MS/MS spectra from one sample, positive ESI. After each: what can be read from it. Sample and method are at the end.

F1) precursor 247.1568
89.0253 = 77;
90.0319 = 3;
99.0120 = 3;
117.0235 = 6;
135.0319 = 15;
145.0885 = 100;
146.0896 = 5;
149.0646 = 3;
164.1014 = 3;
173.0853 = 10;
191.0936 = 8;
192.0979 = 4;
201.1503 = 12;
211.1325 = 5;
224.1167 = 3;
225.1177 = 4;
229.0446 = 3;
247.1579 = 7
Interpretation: Ion C12H23O5+, likely [M+H]+ of C12H22O5; structure open. A better scan would help confirm this. Confidence 0.92. RT = 4.7 min.
Possible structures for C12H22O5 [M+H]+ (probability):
  dibutyl (s)-malate, CCCCOC(=O)CC(O)C(=O)OCCCC: 0.17
  butyl 2-(2-butoxy-2-oxoethoxy)acetate, CCCCOC(=O)COCC(=O)OCCCC: 0.05
  not listed: 0.78

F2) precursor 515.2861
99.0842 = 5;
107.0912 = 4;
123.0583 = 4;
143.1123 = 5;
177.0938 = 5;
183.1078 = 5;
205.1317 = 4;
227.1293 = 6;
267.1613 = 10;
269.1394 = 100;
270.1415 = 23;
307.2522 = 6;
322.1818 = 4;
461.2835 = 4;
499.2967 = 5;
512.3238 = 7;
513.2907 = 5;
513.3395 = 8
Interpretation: Likely dibutyl (s)-malate, CCCCOC(=O)CC(O)C(=O)OCCCC (C12H22O5, [2M+Na]+). This ion alone may not settle the call. Confidence 0.70. RT = 4.8 min

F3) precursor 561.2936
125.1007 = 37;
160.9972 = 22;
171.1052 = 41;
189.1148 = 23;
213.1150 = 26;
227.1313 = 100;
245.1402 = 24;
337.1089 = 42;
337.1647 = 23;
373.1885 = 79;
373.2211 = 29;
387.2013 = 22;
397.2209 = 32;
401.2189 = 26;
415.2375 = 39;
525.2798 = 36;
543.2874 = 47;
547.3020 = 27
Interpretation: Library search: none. Formula: undetermined. Precursor loses H2O to 543.2874, C6H10O4 to 415.2375. RT = 4.8 min

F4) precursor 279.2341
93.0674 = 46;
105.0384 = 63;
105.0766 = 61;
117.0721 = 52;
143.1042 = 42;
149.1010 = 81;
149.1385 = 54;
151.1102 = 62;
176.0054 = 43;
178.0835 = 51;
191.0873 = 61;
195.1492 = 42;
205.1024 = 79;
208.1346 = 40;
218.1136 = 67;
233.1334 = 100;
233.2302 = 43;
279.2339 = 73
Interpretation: Tentative composition C18H31O2+. A better scan would help confirm this. RT = 4.9 min

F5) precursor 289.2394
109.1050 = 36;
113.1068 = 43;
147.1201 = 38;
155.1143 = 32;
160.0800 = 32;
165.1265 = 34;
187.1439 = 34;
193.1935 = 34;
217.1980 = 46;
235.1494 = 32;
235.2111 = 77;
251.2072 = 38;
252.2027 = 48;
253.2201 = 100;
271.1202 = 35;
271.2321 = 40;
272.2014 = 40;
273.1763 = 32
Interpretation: Tentative composition C16H33O4+. Much of the strong signal is not assigned to this ion. RT = 4.9 min

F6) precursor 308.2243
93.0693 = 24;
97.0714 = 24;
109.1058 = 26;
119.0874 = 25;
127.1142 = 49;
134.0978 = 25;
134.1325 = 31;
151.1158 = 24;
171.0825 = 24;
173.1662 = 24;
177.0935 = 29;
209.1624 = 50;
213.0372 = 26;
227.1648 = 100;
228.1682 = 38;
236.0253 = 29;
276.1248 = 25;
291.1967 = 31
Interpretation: Tentative composition C18H30NO3+. Much of the strong signal is not assigned to this ion. RT = 5.0 min

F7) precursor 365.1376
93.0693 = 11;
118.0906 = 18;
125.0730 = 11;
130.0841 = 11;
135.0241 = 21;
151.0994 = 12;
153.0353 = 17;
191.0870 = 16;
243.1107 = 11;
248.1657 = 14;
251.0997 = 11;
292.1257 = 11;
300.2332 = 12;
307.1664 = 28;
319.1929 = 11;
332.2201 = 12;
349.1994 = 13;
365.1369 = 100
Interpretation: Tentative composition C20H22NaO5+. This ion alone may not settle the call. RT = 5.0 min

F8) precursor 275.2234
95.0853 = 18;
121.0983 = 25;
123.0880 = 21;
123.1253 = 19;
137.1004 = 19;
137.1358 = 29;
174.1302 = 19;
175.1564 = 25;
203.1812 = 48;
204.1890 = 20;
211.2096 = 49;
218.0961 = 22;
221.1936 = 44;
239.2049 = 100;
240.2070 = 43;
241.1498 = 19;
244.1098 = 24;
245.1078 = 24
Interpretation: Tentative composition C15H31O4+. Much of the strong signal is not assigned to this ion. RT = 5.0 min

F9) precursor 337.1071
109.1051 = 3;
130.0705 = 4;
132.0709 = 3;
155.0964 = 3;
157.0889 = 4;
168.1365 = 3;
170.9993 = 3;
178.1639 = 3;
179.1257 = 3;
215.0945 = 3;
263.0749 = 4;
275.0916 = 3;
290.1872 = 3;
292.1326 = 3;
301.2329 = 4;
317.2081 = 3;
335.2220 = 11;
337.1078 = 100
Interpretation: Tentative composition C18H18NaO5+. This ion alone may not settle the call. RT = 5.0 min

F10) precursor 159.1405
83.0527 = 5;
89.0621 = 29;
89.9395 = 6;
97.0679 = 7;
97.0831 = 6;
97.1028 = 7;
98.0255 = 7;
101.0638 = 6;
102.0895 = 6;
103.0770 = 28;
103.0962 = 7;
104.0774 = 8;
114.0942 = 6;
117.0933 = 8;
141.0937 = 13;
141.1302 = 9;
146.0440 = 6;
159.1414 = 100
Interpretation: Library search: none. Formula: undetermined. Precursor loses H2O to 141.1302, C3H6 to 117.0933, C4H8 to 103.0770. Small ions: 141.1302 C9H17O+, 117.0933 C6H13O2+, 89.0621 C4H9O2+. Commonly read as 89.0621 (polyethylene glycol unit), though other structures fit. RT = 5.1 min

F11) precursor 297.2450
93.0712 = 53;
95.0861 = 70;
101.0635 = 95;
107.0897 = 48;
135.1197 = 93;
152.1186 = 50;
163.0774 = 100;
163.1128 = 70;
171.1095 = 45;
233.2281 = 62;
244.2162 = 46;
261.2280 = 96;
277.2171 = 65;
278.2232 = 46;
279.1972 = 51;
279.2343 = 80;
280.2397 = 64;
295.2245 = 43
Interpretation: Composition C18H33O3+; not identified further. RT = 5.1 min

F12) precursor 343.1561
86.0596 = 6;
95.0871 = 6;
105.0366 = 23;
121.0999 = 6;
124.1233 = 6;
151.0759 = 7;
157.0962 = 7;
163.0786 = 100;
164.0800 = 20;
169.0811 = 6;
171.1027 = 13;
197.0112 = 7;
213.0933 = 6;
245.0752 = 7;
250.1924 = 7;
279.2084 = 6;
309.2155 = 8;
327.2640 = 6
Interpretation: Composition C20H23O5+; not identified further. Much of the strong signal is not assigned to this ion. RT = 5.2 min

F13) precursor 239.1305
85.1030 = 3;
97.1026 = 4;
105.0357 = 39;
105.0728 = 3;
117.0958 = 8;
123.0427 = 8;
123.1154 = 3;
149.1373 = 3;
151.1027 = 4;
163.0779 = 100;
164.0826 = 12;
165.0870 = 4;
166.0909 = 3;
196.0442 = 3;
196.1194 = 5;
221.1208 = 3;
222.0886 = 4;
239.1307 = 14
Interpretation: Ion C13H19O4+, likely [M+H]+ of C13H18O4; structure open. A better scan would help confirm this. Confidence 0.86. RT = 5.2 min.
Possible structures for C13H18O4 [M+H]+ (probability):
  1-(2-hydroxypropoxy)propan-2-yl benzoate, CC(O)COCC(C)OC(=O)c1ccccc1: 0.31
  1-(1-hydroxypropan-2-yloxy)propan-2-yl benzoate, CC(CO)OCC(C)OC(=O)c1ccccc1: 0.08
  not listed: 0.61

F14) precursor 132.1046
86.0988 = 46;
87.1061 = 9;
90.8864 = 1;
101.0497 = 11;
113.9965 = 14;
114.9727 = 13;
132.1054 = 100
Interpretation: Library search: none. Formula: undetermined. Precursor loses CH2O2 to 86.0988. Small ions: 86.0988 C5H12N+. Commonly read as 86.0988 (leucine or isoleucine immonium), though other structures fit. RT = 5.2 min

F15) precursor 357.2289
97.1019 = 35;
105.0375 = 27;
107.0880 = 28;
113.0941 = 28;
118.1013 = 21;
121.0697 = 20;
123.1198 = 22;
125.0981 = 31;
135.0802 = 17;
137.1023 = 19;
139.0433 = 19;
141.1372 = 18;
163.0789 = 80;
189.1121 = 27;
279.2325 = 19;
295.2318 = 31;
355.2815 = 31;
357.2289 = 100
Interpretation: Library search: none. Formula: undetermined. Small ions: 107.0880 C8H11+, 97.1019 C7H13+. RT = 5.2 min

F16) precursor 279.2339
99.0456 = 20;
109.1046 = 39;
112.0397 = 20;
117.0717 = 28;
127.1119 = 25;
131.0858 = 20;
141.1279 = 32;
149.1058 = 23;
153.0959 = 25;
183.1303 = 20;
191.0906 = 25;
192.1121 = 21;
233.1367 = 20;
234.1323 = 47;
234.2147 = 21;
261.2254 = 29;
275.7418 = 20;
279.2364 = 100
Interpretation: Tentative composition C18H31O2+. RT = 5.3 min

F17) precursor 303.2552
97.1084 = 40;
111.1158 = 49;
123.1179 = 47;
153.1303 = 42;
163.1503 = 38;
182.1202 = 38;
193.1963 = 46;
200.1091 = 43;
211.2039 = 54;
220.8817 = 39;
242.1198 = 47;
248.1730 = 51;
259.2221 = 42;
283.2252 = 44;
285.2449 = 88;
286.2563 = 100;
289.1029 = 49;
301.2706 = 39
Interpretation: Tentative composition C17H35O4+. Much of the strong signal is not assigned to this ion. RT = 5.4 min

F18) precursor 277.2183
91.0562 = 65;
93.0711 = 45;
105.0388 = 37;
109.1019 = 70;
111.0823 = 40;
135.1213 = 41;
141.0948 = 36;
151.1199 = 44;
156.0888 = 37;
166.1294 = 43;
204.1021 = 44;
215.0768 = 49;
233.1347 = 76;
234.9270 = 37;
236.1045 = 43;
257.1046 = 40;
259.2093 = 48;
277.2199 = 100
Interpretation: Tentative composition C18H29O2+. Much of the strong signal is not assigned to this ion. RT = 5.4 min

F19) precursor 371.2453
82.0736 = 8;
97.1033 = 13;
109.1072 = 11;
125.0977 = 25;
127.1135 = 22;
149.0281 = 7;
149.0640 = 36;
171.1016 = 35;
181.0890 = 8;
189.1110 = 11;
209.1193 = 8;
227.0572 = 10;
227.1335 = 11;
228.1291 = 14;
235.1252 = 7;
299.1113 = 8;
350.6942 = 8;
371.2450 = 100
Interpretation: Tentative composition C20H35O6+. This ion alone may not settle the call. RT = 5.6 min

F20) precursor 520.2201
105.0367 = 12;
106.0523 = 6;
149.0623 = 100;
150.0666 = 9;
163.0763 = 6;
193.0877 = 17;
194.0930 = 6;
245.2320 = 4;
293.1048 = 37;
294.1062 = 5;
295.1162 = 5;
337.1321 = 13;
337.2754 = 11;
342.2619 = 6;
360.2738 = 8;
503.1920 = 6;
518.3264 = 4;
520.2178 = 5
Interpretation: Ion C26H34NO10+, likely [M+NH4]+ of C26H30O10; structure open. A better scan would help confirm this. Confidence 0.90. RT = 5.6 min.
Possible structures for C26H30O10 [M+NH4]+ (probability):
  O=C(CCC(=O)OCCOCCOC(=O)c1ccccc1)OCCOCCOC(=O)c1ccccc1 (in silico): 0.21
  not listed: 0.79

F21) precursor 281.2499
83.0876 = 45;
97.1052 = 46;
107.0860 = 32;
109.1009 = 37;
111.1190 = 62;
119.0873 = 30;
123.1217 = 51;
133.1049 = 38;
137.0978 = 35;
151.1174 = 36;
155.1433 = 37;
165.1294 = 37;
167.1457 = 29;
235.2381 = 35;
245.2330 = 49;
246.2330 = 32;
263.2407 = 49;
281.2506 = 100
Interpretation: Composition C18H33O2+; not identified further. RT = 5.6 min

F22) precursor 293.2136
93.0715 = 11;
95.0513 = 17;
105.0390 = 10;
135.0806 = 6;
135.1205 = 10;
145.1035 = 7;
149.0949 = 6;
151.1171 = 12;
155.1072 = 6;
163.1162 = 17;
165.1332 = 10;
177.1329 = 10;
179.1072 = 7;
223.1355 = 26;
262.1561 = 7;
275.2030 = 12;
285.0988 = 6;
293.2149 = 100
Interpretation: Tentative composition C18H29O3+. RT = 5.6 min

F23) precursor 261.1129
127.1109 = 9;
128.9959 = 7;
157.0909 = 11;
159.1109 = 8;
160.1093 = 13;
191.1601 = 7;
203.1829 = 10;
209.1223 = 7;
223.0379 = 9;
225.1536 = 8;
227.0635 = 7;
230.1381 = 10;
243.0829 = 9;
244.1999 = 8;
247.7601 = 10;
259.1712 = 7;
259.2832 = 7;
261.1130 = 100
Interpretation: Tentative composition C13H18NaO4+. This ion alone may not settle the call. RT = 5.7 min

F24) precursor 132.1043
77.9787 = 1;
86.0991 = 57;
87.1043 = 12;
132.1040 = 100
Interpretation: Composition C6H14NO2+; not identified further. A better scan would help confirm this. RT = 5.7 min

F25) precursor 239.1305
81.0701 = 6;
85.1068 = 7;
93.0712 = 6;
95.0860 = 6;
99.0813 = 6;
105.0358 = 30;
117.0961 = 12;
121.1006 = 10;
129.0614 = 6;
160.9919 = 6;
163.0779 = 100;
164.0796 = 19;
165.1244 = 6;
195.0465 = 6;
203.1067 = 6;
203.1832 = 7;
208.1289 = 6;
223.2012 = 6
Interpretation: Ion C13H19O4+, likely [M+H]+ of C13H18O4; structure open. A better scan would help confirm this. Confidence 0.92. RT = 5.8 min.
Possible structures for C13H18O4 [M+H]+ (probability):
  1-(2-hydroxypropoxy)propan-2-yl benzoate, CC(O)COCC(C)OC(=O)c1ccccc1: 0.30
  3-(3-hydroxypropoxy)propyl benzoate, O=C(OCCCOCCCO)c1ccccc1: 0.11
  2-(2-hydroxypropoxy)propyl benzoate, CC(O)COC(C)COC(=O)c1ccccc1: 0.05
  1-(1-hydroxypropan-2-yloxy)propan-2-yl benzoate, CC(CO)OCC(C)OC(=O)c1ccccc1: 0.05
  2-(1-hydroxypropan-2-yloxy)propyl benzoate, CC(CO)OC(C)COC(=O)c1ccccc1: 0.03
  not listed: 0.46

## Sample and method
Species: Homo sapiens
MS platform: maXis
Study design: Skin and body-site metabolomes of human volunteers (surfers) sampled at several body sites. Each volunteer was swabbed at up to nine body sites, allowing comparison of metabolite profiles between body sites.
Preparation in this study: Swab samples, reversed-phase C18 column, positive ion mode LC-MS on a maXis qTOF instrument.
Material: swab, mouth
Method: C18 column, positive mode, maXis
Data set: Surferbiome Morocco
